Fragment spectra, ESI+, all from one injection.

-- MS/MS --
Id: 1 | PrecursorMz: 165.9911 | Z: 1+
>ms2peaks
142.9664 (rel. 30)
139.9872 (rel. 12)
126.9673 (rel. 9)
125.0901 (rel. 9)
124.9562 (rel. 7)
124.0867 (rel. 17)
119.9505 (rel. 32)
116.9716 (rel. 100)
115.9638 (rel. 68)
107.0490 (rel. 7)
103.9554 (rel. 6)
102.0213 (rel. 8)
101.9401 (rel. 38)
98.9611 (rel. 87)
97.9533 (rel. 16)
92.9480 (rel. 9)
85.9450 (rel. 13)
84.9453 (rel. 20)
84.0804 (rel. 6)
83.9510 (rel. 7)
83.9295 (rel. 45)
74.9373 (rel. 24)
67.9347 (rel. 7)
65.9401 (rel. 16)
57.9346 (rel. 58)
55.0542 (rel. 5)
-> Likely inorganic or metal-containing ion. Observed at 817 s.

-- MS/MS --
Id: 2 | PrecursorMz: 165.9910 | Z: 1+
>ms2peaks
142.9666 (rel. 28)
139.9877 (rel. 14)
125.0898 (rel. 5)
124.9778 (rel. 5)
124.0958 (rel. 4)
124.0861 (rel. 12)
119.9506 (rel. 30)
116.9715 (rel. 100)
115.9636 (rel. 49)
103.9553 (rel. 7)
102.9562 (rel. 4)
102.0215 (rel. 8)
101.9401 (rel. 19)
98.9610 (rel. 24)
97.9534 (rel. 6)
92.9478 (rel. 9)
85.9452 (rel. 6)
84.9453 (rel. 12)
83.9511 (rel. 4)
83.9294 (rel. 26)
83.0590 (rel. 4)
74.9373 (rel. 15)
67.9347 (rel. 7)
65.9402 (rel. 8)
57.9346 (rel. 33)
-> Likely inorganic or metal-containing ion. Observed at 812 s.

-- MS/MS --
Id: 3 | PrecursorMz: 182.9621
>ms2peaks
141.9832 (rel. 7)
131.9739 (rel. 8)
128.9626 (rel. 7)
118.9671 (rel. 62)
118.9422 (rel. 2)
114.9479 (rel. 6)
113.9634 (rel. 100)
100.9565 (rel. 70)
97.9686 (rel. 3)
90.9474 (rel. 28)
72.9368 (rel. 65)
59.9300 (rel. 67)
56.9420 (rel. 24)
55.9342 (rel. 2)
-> Likely inorganic or metal-containing ion. Observed at 816 s.

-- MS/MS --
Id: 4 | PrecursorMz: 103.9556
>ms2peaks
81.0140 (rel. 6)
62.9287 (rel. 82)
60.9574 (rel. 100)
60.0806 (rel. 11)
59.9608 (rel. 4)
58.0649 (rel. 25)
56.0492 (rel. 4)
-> Likely inorganic or metal-containing ion. Observed at 814 s.

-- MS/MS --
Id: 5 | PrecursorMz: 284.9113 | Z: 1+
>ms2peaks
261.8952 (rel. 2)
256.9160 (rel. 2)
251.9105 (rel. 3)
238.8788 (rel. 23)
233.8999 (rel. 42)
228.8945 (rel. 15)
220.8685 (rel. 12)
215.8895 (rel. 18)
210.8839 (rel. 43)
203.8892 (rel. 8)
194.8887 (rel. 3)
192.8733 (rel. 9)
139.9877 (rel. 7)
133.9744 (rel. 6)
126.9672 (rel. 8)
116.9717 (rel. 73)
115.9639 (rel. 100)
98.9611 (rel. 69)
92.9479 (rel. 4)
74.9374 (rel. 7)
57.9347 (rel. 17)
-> Likely inorganic or metal-containing ion. Observed at 818 s.

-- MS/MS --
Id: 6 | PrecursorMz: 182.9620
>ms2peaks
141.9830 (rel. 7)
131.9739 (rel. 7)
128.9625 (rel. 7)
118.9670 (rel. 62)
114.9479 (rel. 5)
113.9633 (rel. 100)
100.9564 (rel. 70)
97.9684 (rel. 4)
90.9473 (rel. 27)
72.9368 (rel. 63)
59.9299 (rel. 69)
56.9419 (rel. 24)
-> Likely inorganic or metal-containing ion. Observed at 812 s.

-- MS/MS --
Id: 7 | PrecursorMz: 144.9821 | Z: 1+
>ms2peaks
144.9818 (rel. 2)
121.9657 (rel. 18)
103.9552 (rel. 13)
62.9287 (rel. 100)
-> Likely inorganic or metal-containing ion. Observed at 814 s.

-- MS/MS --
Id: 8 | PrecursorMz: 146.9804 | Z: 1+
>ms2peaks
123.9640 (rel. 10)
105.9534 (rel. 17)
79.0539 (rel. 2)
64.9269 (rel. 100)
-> Likely inorganic or metal-containing ion. Observed at 817 s.

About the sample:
Method: Orbitrap ID-X, LC-MS/MS
Run type: blank
Study: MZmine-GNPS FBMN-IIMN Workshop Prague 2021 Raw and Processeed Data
